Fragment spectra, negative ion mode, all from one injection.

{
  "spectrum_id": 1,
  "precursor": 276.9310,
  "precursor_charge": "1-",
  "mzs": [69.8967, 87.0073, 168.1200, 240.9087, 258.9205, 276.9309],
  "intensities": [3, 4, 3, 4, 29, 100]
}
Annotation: Likely inorganic or metal-containing ion. Estimated probability 0.65. tR 25.3 min. Energy setting: 35.

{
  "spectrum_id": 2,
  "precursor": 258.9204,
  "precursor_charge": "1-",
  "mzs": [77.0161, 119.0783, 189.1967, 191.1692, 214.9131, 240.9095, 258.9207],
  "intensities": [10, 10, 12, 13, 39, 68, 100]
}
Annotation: Likely inorganic or metal-containing ion. This scan alone may not settle the call. Estimated probability 0.78. tR 25.1 min. Energy setting: 35.

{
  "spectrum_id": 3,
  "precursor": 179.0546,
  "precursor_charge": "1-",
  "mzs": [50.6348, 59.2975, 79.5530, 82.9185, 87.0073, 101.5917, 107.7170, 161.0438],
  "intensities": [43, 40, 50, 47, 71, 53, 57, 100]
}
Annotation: Tentative composition C6H11O6-. This ion alone may not settle the call. Some main peaks are unassigned, so the spectrum may be mixed. tR 25.4 min. Energy setting: 35.

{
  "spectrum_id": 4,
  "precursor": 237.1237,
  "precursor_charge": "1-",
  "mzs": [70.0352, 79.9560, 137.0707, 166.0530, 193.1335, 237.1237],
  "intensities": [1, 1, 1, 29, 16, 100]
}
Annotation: Tentative composition C12H17N2O3-. This scan alone may not settle the call. tR 25.9 min. Energy setting: 35.

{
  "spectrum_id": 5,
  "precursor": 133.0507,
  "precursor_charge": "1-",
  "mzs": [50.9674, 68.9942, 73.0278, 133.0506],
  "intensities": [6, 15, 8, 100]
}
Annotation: Tentative composition C5H9O4-. This scan alone may not settle the call. tR 24.9 min. Energy setting: 35.

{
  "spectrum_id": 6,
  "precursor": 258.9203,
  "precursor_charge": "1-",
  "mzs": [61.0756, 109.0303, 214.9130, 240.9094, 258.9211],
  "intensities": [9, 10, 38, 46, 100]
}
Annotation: Likely inorganic or metal-containing ion. Estimated probability 0.65. tR 24.7 min. Energy setting: 35.

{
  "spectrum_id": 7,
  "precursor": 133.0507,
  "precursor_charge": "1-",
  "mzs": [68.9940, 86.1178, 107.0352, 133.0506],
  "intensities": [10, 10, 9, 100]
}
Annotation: Tentative composition C5H9O4-. tR 25.8 min. Energy setting: 35.

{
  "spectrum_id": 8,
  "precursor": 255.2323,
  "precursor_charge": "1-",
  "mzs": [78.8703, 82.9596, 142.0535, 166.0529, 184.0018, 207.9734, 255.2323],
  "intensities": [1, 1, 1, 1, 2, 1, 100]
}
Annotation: Tentative composition C16H31O2-. tR 25.5 min. Energy setting: 35.

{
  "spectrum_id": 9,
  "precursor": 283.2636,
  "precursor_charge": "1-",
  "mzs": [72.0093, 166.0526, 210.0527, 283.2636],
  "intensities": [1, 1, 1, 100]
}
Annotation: Composition C18H35O2-; not identified further. tR 25.4 min. Energy setting: 35.

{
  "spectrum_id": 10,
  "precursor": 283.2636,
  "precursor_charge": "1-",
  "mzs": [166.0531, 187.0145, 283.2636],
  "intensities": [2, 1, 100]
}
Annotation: Composition C18H35O2-; not identified further. This scan alone may not settle the call. tR 26.0 min. Energy setting: 35.

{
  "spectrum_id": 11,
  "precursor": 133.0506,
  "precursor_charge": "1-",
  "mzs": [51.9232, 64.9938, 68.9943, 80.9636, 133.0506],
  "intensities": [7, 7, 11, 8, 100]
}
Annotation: Tentative composition C5H9O4-. tR 25.4 min. Energy setting: 35.

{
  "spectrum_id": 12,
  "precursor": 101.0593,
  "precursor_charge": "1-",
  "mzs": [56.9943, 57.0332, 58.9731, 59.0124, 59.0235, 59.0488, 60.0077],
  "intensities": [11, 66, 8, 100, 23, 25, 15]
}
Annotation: Mass differences fit C2H2O to 59.0488, C3H6 to 59.0124. No confident formula. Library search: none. tR 25.7 min. Energy setting: 35.

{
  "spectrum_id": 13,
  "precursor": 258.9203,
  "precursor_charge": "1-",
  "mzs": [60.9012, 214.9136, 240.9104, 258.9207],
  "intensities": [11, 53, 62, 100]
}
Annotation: Likely inorganic or metal-containing ion. This scan alone may not settle the call. Estimated probability 0.78. tR 25.6 min. Energy setting: 35.

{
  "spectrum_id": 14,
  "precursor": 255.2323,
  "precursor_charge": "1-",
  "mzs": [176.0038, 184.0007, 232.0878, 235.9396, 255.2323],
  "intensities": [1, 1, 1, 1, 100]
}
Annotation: Composition C16H31O2-; not identified further. tR 25.1 min. Energy setting: 35.

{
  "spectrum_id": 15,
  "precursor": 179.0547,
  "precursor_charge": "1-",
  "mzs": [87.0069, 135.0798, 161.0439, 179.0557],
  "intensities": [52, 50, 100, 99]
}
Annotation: Composition C6H11O6-; not identified further. This scan alone may not settle the call. tR 24.9 min. Energy setting: 35.

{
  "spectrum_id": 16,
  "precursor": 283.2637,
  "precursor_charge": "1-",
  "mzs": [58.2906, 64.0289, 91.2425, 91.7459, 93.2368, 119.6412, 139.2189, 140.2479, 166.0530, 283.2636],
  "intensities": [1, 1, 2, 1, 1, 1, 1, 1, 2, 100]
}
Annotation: Composition C18H35O2-; not identified further. This scan alone may not settle the call. tR 25.0 min. Energy setting: 35.

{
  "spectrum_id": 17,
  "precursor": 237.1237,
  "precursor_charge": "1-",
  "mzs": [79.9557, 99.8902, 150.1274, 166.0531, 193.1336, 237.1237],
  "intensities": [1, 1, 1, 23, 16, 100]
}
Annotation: Tentative composition C12H17N2O3-. tR 25.1 min. Energy setting: 35.

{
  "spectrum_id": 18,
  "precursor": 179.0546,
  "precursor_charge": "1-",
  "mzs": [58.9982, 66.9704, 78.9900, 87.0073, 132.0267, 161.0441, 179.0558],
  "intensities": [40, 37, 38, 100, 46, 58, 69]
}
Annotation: Tentative composition C6H11O6-. This ion alone may not settle the call. tR 25.8 min. Energy setting: 35.

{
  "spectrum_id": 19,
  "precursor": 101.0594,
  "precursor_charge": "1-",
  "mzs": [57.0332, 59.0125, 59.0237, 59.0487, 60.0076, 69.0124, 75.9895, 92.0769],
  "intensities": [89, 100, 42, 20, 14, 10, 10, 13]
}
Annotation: Mass differences fit C2H2O to 59.0487, C3H6 to 59.0125. No confident formula. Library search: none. tR 25.3 min. Energy setting: 35.

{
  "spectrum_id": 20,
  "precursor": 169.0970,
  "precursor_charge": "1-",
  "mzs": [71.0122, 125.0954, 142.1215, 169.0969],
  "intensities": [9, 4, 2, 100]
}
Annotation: Composition C8H13N2O2-; not identified further. This scan alone may not settle the call. tR 25.9 min. Energy setting: 35.

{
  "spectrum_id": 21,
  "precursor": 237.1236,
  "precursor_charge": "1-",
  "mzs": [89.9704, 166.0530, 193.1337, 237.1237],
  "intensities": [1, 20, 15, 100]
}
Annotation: Tentative composition C12H17N2O3-. This scan alone may not settle the call. tR 25.5 min. Energy setting: 35.

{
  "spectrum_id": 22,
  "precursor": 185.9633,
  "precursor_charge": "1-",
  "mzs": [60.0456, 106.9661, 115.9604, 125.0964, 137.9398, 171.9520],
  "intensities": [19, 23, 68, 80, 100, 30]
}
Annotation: Likely inorganic or metal-containing ion. This scan alone may not settle the call. Estimated probability 0.78. tR 24.8 min. Energy setting: 35.

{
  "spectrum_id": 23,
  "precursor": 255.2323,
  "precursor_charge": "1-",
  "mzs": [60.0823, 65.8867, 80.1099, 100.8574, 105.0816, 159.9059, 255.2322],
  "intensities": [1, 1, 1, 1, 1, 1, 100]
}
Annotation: Tentative composition C16H31O2-. tR 25.9 min. Energy setting: 35.

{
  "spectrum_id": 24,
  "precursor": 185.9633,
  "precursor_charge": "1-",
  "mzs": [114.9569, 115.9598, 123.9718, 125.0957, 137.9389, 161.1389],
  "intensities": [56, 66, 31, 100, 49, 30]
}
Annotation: Likely inorganic or metal-containing ion. Estimated probability 0.80. tR 25.7 min. Energy setting: 35.

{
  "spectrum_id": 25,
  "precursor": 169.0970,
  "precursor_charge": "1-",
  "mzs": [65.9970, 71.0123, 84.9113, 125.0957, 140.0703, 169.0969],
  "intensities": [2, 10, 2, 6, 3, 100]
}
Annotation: Composition C8H13N2O2-; not identified further. This scan alone may not settle the call. tR 25.4 min. Energy setting: 35.

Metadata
Species: Mus musculus
Mass spectrometer: Thermo Q Exactive Orbitrap
This injection: genotype: wild type dam; material: fetal brain; health: normal pregnancy (euglycemic); time: embryonic day 15; treatment: 13C-glucose infusion of dam for 3 hours; chromatography: HILIC; SeQuant ZIC-HILIC (150 x 2.1mm,5um)
Study: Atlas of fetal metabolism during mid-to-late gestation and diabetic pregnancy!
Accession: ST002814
